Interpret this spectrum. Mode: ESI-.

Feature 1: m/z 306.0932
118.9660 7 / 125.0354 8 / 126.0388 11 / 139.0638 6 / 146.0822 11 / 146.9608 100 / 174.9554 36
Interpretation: No confident formula. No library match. Elutes at 240 s. Collision energy 40.

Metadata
Sample origin: Caenorhabditis elegans
Preparation in this study: Pooled samples resuspended in 120 uL water; HSS T3 UPLC, water/acetonitrile with 0.1% formic acid gradient; Q Exactive Orbitrap, positive and negative, 70-1000 m/z, data-dependent MS/MS.
Treatment: heat shock
Fraction: 4.5-5 min
Method: negative mode
Sample metadata: fractionation: fraction 4.5-5 min
Data set: Heatshock response of C. elegans using IROA (II)
